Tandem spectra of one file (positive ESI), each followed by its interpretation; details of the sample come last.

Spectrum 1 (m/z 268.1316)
{"peaks": [[51.0238,0.124,"C4H3+"],[54.0348,0.048,"C3H4N+"],[55.0519,0.062],[65.0391,0.096,"C5H5+"],[66.0470,0.079],[75.0242,0.049],[77.0377,1.000,"C6H5+ loss of C11H13NO2"],[78.0407,0.085],[91.0533,0.141,"C7H7+ loss of C10H11NO2"],[93.0659,0.049],[95.0721,0.069],[103.0517,0.124],[115.0508,0.097],[132.0800,0.047,"C9H10N+ loss of C8H8O2"],[152.0431,0.065],[165.0541,0.057],[166.0665,0.056],[256.8790,0.066]]}
What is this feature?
Ion formula probably C17H18NO2+. Confidence 0.60. Retention 1.7 min.

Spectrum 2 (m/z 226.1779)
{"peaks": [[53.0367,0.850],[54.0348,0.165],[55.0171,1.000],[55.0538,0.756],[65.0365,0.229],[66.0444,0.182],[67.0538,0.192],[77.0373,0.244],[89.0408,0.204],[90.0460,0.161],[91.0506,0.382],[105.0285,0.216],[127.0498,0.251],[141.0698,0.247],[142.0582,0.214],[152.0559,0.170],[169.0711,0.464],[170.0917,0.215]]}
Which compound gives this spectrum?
Ion formula probably C13H24NO2+. Much of the strong signal is not assigned to this ion. Retention 1.8 min.

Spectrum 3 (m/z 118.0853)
{"peaks": [[51.0223,1.000,"C4H3+ loss of CH9NO2"],[58.0650,0.750,"C3H8N+ loss of C2H4O2"],[59.3563,0.031],[63.0220,0.458]]}
What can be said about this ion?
Composition C5H12NO2+; not identified further. This scan alone may not settle the call. Confidence 0.96. Retention 1.8 min.

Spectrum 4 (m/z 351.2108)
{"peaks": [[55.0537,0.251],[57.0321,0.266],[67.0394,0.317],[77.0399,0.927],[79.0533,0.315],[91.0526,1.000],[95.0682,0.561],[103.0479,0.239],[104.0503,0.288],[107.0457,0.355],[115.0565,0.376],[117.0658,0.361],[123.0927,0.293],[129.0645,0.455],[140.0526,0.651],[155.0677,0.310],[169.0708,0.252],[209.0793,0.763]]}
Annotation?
By mass alone: 123.0927 C7H11N2+, 57.0321 C3H5O+, 55.0537 C4H7+. No confident formula. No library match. Retention 1.8 min.

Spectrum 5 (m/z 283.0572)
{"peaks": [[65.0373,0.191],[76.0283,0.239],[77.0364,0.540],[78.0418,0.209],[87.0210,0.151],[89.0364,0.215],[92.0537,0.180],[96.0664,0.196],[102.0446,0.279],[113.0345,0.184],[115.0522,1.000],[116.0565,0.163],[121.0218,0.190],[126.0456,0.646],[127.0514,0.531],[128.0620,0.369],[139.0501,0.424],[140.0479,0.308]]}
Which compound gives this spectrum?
Composition C16H11O5+; not identified further. This scan alone may not settle the call. Much of the strong signal is not assigned to this ion. Retention 1.8 min.

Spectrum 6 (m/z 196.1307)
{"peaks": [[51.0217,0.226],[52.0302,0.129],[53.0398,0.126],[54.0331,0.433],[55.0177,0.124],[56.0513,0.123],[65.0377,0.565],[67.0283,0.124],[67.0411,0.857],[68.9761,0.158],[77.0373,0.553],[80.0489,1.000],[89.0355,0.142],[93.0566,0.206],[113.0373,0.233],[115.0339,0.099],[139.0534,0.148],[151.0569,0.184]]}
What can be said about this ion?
By mass alone: 54.0331 C3H4N+. Ranked ion formulas (unconfirmed): C11H18NO2+ (score 0.25, explains 62%). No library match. Retention 1.8 min.

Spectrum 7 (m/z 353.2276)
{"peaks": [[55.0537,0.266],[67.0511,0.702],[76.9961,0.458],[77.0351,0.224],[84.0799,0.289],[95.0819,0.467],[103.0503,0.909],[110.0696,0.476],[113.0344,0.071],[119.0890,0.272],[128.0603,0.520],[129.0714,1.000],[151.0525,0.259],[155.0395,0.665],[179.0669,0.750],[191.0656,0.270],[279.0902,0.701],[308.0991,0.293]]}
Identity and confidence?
By mass alone: 84.0799 C5H10N+, 55.0537 C4H7+. Often a marker: 84.0799 (lysine or pipecolate immonium); isomers are possible. No confident formula. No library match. Retention 1.8 min.

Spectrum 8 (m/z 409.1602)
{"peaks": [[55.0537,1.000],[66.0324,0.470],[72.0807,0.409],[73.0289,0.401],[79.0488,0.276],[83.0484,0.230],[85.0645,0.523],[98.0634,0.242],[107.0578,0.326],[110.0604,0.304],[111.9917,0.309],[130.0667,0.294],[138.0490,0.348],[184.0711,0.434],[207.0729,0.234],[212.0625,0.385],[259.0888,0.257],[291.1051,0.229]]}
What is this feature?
By mass alone: 73.0289 C3H5O2+, 72.0807 C4H10N+, 55.0537 C4H7+. No confident formula. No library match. Retention 1.8 min.

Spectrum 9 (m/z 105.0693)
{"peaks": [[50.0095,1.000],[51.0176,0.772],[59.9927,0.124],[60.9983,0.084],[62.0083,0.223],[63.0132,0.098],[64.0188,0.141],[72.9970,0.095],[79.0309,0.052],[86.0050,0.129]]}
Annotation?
Composition C8H9+; not identified further. Much of the strong signal is not assigned to this ion. Retention 1.9 min.

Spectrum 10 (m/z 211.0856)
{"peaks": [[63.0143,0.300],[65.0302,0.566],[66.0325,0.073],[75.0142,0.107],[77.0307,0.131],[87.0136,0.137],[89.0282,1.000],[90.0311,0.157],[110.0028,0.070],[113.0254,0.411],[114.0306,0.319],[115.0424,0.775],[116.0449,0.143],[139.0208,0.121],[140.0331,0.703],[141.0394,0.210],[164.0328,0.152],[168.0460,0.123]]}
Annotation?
Ion formula probably C13H11N2O+. This scan alone may not settle the call. Much of the strong signal is not assigned to this ion. Retention 1.9 min.

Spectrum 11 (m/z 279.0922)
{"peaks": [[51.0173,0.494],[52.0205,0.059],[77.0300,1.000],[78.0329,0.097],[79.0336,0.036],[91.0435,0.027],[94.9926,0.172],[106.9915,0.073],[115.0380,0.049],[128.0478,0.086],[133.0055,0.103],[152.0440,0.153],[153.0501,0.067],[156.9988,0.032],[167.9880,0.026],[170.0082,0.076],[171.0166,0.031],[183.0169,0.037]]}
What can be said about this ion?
Ion formula probably C18H16OP+. This scan alone may not settle the call. Much of the strong signal is not assigned to this ion. Retention 1.9 min.

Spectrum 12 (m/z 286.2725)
{"peaks": [[51.0209,0.155],[55.0526,0.220,"C4H7+"],[57.0685,1.000,"C4H9+"],[58.0640,0.220,"C3H8N+"],[62.0642,0.074],[68.0474,0.489],[70.0655,0.338,"C4H8N+"],[77.0354,0.161],[89.0350,0.083],[101.0389,0.114],[110.0156,0.092],[113.0339,0.080],[140.0496,0.073],[189.0683,0.205],[202.0733,0.137],[214.0535,0.097],[242.9896,0.173],[269.0859,0.219]]}
Best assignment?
Likely formula C17H35NO2 ([M+H]+, ion C17H36NO2+). Confidence 0.76. Retention 2.1 min.

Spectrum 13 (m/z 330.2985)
{"peaks": [[53.0415,0.151],[55.0437,0.120],[57.0701,0.593,"C4H9+"],[67.0523,0.110],[70.0376,0.115],[70.0649,0.196,"C4H8N+"],[71.0687,0.094],[77.0365,0.122],[79.0520,0.161],[87.0438,1.000,"C4H7O2+"],[91.0539,0.304,"C7H7+"],[108.0830,0.109],[146.0353,0.179],[182.0681,0.150],[195.0929,0.087],[205.0665,0.139],[228.0944,0.134],[268.7423,0.117]]}
Identity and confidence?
Ion formula probably C19H40NO3+. Confidence 0.87. Retention 2.1 min.

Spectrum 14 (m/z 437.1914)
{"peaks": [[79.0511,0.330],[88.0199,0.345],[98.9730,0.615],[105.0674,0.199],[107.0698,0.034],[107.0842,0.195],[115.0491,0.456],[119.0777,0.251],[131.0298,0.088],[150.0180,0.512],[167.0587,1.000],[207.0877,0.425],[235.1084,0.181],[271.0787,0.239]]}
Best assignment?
Ion formula probably C24H30NaO6+. This scan alone may not settle the call. Much of the strong signal is not assigned to this ion. Retention 2.2 min.

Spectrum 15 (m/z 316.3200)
{"peaks": [[54.0380,0.031],[55.0417,0.037],[55.0527,0.040],[57.0694,0.643,"C4H9+"],[57.9094,0.024],[58.0715,0.157],[68.0465,0.123],[69.0555,0.033],[70.0639,1.000,"C4H8N+"],[71.0677,0.025],[71.0821,0.056],[88.0751,0.102,"C4H10NO+"],[88.1075,0.014],[127.0514,0.045]]}
Which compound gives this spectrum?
Tentatively 2-[2-hydroxyethyl(pentadecyl)amino]ethanol, CCCCCCCCCCCCCCCN(CCO)CCO or a related isomer (C19H41NO2, [M+H]+). Class: Organonitrogen compounds. Confidence 0.55. Retention 2.3 min.
Possible structures for C19H41NO2 [M+H]+ (probability): 2-[2-hydroxyethyl(pentadecyl)amino]ethanol, CCCCCCCCCCCCCCCN(CCO)CCO (0.55) | something else (0.45)

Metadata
Organism: Antarctic bacteria
MS platform: Agilent QTOF
Preparation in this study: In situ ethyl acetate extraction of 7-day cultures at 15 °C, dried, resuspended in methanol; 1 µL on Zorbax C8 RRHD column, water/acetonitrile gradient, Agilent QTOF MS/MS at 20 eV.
Medium: M2
Title: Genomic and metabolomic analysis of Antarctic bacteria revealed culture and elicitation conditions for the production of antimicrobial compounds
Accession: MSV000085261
